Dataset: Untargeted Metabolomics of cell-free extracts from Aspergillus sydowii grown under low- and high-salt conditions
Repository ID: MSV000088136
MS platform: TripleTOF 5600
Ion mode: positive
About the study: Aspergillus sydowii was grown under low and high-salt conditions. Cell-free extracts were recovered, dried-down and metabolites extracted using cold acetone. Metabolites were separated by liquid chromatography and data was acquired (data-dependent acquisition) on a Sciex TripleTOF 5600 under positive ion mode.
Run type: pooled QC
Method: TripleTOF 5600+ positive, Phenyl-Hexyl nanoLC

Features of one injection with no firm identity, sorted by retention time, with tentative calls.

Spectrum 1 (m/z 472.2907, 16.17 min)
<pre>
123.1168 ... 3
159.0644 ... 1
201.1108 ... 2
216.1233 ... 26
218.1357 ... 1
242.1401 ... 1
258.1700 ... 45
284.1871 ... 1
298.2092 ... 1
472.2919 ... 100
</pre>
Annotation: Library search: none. Tentative formulas, best first: C24H42NO8+ 0.64. Under C24H42NO8+: peaks explained: 258.1700 C13H24NO4+, 216.1233 C10H18NO4+, 123.1168 C9H15+.

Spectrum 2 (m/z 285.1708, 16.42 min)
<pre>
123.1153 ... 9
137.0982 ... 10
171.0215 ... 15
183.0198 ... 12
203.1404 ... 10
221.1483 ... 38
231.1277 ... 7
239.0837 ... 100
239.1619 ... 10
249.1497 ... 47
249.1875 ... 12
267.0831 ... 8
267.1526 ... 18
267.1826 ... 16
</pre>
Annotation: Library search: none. No formula scored well. Neutral losses: 2 H2O to 249.1497. Low-mass fragments fit 137.0982 C9H13O+.

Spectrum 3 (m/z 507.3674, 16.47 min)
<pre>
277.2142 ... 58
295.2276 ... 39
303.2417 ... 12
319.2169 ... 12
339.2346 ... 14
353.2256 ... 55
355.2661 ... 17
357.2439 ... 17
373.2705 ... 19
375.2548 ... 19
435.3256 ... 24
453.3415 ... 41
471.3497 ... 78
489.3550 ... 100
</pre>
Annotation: Composition C30H51O6+; not identified further. This scan alone may not settle the call. Confidence 0.92.
Peak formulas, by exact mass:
  295.2276: C18H31O3+
  375.2548: C23H35O4+
  435.3256: C30H43O2+ (loss of H8O4)
  453.3415: C30H45O3+ (loss of 3 H2O)
  471.3497: C30H47O4+ (loss of 2 H2O)
  489.3550: C30H49O5+ (loss of H2O)

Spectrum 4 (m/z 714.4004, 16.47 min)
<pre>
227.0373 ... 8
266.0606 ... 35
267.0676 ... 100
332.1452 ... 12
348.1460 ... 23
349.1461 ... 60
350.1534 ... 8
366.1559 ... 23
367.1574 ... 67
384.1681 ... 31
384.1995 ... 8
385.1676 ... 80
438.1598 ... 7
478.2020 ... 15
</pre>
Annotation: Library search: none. Tentative formulas, best first: C43H56NO8+ 0.11.

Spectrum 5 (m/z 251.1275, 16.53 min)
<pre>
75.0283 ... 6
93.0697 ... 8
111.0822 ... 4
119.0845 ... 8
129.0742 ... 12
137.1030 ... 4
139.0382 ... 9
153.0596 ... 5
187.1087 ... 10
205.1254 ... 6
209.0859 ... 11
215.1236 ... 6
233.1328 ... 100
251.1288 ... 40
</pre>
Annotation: Composition C14H19O4+; not identified further. This scan alone may not settle the call. Much of the strong signal is not assigned to this ion.

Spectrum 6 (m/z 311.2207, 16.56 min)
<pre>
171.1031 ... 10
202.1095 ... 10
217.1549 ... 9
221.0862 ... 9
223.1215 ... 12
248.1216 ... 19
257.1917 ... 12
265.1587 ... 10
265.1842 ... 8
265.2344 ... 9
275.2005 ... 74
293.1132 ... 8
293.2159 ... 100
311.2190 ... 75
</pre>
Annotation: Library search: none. No formula scored well. Neutral losses: 2 H2O to 275.2005, 3 H2O to 257.1917.

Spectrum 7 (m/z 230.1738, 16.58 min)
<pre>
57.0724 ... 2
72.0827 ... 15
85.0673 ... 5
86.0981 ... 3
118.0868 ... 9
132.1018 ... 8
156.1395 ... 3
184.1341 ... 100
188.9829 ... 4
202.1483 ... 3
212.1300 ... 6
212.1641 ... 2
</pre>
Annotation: Likely formula C12H23NO3 ([M+H]+, ion C12H24NO3+). Likely class: Carboxylic acids and derivatives. Confidence 0.76.
Peak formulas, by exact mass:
  118.0868: C5H12NO2+
  132.1018: C6H14NO2+ (loss of C6H10O)
  184.1341: C10H18NO2+ (loss of C2H6O)

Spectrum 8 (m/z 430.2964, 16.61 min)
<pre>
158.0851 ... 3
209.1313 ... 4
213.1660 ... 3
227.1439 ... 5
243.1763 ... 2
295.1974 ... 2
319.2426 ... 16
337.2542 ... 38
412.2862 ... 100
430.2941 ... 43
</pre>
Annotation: [M+H-2H2O]+ of C26H43NO6, probably glycocholic acid, CC(CCC(=O)NCC(=O)O)C1CCC2C3C(O)CC4CC(O)CCC4(C)C3CC(O)C12C. Likely class: Steroids and steroid derivatives. Confidence 0.87.
Candidates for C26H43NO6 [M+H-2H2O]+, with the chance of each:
  0.87 glycocholic acid, CC(CCC(=O)NCC(=O)O)C1CCC2C3C(O)CC4CC(O)CCC4(C)C3CC(O)C12C
  0.13 none of these
Peak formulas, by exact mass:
  209.1313: C16H17+
  227.1439: C16H19O+
  319.2426: C24H31+
  337.2542: C24H33O+ (loss of C2H7NO3)
  412.2862: C26H38NO3+ (loss of H2O)
  430.2941: precursor

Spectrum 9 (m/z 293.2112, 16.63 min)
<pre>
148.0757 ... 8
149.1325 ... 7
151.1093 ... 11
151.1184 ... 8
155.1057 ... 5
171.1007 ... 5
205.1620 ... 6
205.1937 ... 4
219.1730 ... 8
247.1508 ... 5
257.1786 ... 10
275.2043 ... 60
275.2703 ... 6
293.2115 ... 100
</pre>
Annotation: Tentative composition C18H29O3+. Confidence 0.85.
Peak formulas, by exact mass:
  149.1325: C11H17+
  155.1057: C9H15O2+
  171.1007: C9H15O3+
  219.1730: C15H23O+ (loss of C3H6O2)
  275.2043: C18H27O2+ (loss of H2O)
  293.2115: precursor

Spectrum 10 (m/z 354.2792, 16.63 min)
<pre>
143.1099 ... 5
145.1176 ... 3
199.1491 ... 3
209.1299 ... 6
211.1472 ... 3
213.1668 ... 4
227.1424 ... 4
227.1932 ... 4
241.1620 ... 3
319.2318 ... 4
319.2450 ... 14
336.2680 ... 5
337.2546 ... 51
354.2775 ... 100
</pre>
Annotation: Likely formula C24H39NO3 ([M+H-2H2O]+, ion C24H36NO+). Likely class: Steroids and steroid derivatives. Confidence 0.73.
Candidates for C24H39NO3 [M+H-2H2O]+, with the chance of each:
  0.22 CC(CCC(N)=O)C1CCC2=C3CCC4CC(O)CCC4(C)C3CC(O)C21C
  0.09 CC(CCC(N)=O)C1CCC2C3C(=O)CC4CC(O)CCC4(C)C3CCC12C
  0.69 none of these
Peak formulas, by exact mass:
  199.1491: C15H19+
  211.1472: C16H19+
  227.1424: C16H19O+
  241.1620: C17H21O+
  319.2450: C24H31+ (loss of H2O + NH3)
  336.2680: C24H34N+ (loss of H2O)
  337.2546: C24H33O+ (loss of NH3)
  354.2775: precursor

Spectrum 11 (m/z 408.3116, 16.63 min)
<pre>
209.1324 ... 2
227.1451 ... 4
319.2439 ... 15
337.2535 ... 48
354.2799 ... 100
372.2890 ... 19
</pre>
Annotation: Tentatively CC(CCC(N)=O)C1CCC2C3C(O)CC4CC(O)CCC4(C)C3CC(O)C12C (C24H41NO4, [M+H]+). Likely class: Steroids and steroid derivatives. Confidence 0.56.
Candidates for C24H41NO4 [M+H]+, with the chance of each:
  0.56 CC(CCC(N)=O)C1CCC2C3C(O)CC4CC(O)CCC4(C)C3CC(O)C12C
  0.06 CC(CCC(=O)O)C1CCC2C3C(O)CC4CC(N)CCC4(C)C3CC(O)C12C
  0.38 none of these
Peak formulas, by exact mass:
  319.2439: C24H31+ (loss of H11NO4)
  337.2535: C24H33O+ (loss of H9NO3)
  354.2799: C24H36NO+ (loss of 3 H2O)
  372.2890: C24H38NO2+ (loss of 2 H2O)

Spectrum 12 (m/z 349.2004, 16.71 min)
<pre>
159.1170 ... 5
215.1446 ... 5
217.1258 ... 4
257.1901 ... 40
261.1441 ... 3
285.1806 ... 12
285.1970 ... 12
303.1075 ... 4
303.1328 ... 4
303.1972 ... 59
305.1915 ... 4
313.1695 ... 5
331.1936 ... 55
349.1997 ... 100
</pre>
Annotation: Likely formula C20H28O5 ([M+H]+, ion C20H29O5+). Confidence 0.89.
Candidates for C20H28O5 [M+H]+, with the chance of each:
  0.14 Gibberellin A53, C=C1CC23CC1(O)CCC2C1(C)CCCC(C)(C(=O)O)C1C3C(=O)O
  0.09 C=C1C(=O)OC23CCC4C(C)(C(=O)O)CCCC4(C)C2CCC1(O)C3
  0.77 none of these
Peak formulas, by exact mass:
  159.1170: C12H15+
  215.1446: C15H19O+
  257.1901: C18H25O+ (loss of C2H4O4)
  303.1972: C19H27O3+ (loss of CH2O2)
  331.1936: C20H27O4+ (loss of H2O)
  349.1997: precursor

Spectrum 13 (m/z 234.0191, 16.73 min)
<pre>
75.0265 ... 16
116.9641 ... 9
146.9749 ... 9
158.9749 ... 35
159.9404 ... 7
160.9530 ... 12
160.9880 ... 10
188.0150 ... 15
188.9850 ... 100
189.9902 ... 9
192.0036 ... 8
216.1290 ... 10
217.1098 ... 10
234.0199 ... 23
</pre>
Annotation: Likely inorganic or metal-containing ion. This scan alone may not settle the call. Confidence 0.78.

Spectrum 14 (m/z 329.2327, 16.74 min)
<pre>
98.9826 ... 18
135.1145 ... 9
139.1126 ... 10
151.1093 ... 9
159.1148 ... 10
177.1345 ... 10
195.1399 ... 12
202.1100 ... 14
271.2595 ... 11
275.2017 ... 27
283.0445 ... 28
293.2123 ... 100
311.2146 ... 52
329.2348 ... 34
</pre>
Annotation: Tentative composition C18H33O5+. Likely class: Fatty Acyls. Confidence 0.88.
Peak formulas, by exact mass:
  139.1126: C9H15O+
  195.1399: C12H19O2+
  275.2017: C18H27O2+ (loss of 3 H2O)
  293.2123: C18H29O3+ (loss of 2 H2O)
  329.2348: precursor

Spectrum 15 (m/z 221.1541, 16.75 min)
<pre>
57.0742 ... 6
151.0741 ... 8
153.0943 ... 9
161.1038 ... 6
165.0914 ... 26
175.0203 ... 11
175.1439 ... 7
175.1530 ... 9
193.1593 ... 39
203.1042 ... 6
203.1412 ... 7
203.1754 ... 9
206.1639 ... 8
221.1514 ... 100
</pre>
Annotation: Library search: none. Tentative formulas, best first: C14H21O2+ 0.52. Under C14H21O2+: assigned ions: 193.1593 C13H21O+, 165.0914 C10H13O2+. Neutral losses: CO to 193.1593, C4H8 to 165.0914.

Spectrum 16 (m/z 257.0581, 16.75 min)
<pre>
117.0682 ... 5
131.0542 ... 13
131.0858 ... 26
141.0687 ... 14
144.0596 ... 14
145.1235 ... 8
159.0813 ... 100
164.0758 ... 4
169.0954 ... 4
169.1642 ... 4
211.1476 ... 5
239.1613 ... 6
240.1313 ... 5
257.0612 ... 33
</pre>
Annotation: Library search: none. Tentative formulas, best first: C11H14O5P+ 0.26. Neutral losses: H3PO4 to 159.0813.

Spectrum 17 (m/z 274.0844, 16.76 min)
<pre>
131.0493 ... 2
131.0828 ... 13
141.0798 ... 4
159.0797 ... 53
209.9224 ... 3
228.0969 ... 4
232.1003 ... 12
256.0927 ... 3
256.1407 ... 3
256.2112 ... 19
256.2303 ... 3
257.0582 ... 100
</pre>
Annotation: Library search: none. Tentative formulas, best first: C10H16N3O4S+ 0.61; C13H12N3O4+ 0.15. Top candidate: [M+H]+ of C10H15N3O4S. Under C10H16N3O4S+: fragments: 257.0582 C10H13N2O4S+, 131.0828 C5H11N2O2+. Neutral losses: NH3 to 257.0582.

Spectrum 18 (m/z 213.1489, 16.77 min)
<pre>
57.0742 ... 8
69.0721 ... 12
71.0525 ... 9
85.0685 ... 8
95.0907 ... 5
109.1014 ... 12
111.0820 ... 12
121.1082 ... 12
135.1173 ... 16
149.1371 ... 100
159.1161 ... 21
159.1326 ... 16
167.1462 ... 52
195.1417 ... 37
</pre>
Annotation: Likely formula C12H20O3 ([M+H]+, ion C12H21O3+).

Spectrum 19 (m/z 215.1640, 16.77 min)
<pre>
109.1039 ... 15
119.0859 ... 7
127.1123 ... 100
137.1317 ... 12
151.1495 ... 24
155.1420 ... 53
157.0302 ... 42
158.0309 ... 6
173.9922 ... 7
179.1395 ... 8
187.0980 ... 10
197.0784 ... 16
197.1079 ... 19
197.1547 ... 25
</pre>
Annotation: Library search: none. No formula scored well. Neutral losses: H2O to 197.1547, C2H4O2 to 155.1420, CH2O2 + H2O to 151.1495. Low-mass fragments fit 151.1495 C11H19+.

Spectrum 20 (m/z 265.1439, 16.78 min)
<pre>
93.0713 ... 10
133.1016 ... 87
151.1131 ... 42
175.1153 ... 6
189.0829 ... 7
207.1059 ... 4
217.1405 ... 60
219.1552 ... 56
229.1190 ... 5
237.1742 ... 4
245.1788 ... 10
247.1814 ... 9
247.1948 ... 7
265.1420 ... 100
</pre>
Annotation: Composition C15H21O4+; not identified further. This scan alone may not settle the call. Confidence 0.98.
Peak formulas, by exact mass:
  93.0713: C7H9+
  133.1016: C10H13+
  151.1131: C10H15O+
  265.1420: precursor

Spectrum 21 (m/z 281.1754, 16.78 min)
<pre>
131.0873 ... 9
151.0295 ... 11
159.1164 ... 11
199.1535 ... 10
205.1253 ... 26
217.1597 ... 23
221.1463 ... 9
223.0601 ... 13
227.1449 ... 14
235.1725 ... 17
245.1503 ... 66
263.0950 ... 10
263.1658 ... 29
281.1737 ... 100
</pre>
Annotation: Likely formula C16H24O4 ([M+H]+, ion C16H25O4+).

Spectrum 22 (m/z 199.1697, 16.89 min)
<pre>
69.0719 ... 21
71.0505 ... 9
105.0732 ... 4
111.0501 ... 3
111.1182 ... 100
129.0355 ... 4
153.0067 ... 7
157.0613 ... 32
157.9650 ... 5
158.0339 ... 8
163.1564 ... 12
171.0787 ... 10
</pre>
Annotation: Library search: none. No formula scored well. Low-mass fragments fit 111.1182 C8H15+.

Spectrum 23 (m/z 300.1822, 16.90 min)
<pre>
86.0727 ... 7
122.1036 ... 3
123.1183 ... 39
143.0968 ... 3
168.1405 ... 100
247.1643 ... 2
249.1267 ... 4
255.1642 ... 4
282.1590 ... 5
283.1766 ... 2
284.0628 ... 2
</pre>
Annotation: Tentative composition C15H26NO5+. This scan alone may not settle the call. Confidence 0.73.
Peak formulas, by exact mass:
  123.1183: C9H15+
  168.1405: C10H18NO+

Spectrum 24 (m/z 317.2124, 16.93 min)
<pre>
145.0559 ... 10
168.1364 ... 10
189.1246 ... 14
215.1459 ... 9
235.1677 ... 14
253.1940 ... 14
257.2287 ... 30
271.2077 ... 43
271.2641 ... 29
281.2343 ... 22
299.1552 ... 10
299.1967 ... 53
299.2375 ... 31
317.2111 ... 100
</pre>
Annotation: Tentative composition C20H29O3+.

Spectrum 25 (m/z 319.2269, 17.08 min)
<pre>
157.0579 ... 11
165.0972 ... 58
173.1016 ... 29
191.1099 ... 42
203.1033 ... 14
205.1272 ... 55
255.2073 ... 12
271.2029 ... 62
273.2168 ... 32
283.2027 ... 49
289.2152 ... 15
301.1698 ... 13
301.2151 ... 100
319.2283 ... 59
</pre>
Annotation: Tentative composition C20H31O3+.

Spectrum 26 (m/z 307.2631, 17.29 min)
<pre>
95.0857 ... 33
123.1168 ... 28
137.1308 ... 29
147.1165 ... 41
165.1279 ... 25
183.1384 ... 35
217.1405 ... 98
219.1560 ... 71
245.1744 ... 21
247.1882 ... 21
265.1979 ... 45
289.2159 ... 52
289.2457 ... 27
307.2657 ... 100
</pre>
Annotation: Composition C20H35O2+; not identified further. This scan alone may not settle the call.

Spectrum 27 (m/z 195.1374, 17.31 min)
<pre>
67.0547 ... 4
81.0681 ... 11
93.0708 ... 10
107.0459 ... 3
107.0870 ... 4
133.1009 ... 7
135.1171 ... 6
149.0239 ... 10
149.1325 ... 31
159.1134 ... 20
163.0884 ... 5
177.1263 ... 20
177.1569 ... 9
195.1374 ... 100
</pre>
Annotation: Composition C12H19O2+; not identified further. This scan alone may not settle the call. Confidence 0.97.
Peak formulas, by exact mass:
  67.0547: C5H7+
  93.0708: C7H9+
  107.0870: C8H11+ (loss of C4H8O2)
  133.1009: C10H13+ (loss of C2H6O2)
  135.1171: C10H15+ (loss of C2H4O2)
  149.1325: C11H17+ (loss of CH2O2)
  177.1263: C12H17O+ (loss of H2O)
  195.1374: precursor

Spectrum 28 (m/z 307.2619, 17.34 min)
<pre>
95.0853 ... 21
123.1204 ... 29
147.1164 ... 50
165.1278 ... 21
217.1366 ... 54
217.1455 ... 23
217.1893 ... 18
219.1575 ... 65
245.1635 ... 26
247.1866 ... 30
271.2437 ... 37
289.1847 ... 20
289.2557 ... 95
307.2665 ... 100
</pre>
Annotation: Composition C20H35O2+; not identified further.

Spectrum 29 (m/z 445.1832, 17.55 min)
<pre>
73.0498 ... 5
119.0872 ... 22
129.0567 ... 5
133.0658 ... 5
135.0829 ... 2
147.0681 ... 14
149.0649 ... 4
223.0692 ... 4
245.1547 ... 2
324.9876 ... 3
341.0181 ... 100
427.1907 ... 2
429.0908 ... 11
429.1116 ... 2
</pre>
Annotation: Likely siloxane background ion. Confidence 0.95.
